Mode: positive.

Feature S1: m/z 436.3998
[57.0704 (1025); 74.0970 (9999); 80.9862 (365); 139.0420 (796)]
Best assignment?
The ion is C24H54NO5+. Likely class: Organooxygen compounds. A better scan would help confirm this. tR 10.9 min.

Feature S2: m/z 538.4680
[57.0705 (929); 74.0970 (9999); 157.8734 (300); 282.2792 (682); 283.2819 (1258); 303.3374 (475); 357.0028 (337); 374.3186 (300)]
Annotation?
Tentative composition C29H64NO7+. A better scan would help confirm this. tR 11.0 min.

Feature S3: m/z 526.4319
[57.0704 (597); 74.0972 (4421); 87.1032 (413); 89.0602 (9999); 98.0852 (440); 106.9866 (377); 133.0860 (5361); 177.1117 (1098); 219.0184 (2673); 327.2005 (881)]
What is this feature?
Tentative composition C27H60NO8+. Likely class: Organooxygen compounds. tR 11.0 min.

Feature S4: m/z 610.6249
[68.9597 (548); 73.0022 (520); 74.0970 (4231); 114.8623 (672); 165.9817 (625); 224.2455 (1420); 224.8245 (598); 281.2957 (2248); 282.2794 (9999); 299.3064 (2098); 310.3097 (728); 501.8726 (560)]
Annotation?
Small ions: 74.0970 C4H12N+. Formula candidates: C38H80N3O2+, score 0.68. If right, neutral C38H79N3O2, [M+H]+. tR 11.0 min.

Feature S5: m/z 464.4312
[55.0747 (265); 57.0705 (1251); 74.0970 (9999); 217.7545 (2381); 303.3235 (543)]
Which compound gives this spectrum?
Small ions: 74.0970 C4H12N+, 57.0705 C4H9+. tR 11.2 min.

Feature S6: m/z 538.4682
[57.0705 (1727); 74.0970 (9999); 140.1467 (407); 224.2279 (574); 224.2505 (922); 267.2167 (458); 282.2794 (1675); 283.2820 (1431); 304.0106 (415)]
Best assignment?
Tentative composition C29H64NO7+. A better scan would help confirm this. tR 11.2 min.

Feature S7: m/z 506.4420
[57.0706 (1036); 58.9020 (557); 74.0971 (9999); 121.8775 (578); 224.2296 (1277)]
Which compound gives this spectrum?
The ion is C28H60NO6+. Likely class: Organooxygen compounds. A better scan would help confirm this. tR 11.2 min.

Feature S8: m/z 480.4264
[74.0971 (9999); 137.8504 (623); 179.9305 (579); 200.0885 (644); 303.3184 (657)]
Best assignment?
The ion is C26H58NO6+. Likely class: Organooxygen compounds. A better scan would help confirm this. tR 11.3 min.

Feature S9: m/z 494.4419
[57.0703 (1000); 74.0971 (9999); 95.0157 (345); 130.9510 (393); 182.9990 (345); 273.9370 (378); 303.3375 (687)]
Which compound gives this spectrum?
Small ions: 74.0971 C4H12N+, 57.0703 C4H9+. tR 11.3 min.

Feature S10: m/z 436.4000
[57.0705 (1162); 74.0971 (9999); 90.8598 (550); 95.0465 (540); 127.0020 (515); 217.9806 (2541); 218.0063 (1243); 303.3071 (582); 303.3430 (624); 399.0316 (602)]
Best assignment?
The ion is C24H54NO5+. Likely class: Organooxygen compounds. A better scan would help confirm this. tR 11.3 min.

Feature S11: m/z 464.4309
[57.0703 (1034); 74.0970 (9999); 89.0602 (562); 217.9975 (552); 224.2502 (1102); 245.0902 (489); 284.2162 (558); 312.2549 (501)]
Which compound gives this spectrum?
Small ions: 89.0602 C4H9O2+, 74.0970 C4H12N+, 57.0703 C4H9+. tR 11.4 min.

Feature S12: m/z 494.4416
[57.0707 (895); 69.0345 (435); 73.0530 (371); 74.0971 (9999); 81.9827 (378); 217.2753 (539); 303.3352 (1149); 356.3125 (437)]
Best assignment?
Tentative composition C27H60NO6+. This ion alone may not settle the call. tR 11.5 min.

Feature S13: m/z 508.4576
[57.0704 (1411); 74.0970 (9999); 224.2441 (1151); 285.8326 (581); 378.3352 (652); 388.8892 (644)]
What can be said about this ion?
Small ions: 74.0970 C4H12N+, 57.0704 C4H9+. tR 11.5 min.

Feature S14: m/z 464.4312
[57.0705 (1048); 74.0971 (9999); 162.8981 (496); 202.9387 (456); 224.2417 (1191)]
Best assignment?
Small ions: 74.0971 C4H12N+, 57.0705 C4H9+. tR 11.5 min.

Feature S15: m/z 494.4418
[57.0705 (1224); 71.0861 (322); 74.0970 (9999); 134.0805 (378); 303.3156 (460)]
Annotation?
Tentative composition C27H60NO6+. This ion alone may not settle the call. tR 11.6 min.

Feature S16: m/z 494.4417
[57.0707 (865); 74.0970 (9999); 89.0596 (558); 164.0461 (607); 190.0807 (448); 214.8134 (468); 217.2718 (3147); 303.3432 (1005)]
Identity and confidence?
Tentative composition C27H60NO6+. This spectrum alone may not be enough to confirm it. tR 11.7 min.

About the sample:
Mass spectrometer: Q Exactive
Method: LC-MS/MS positive mode, Q Exactive
Run type: blank
Project: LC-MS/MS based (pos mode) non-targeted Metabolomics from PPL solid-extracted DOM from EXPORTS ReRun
Keywords: dom, EXPORTS, Marine Metabolomics
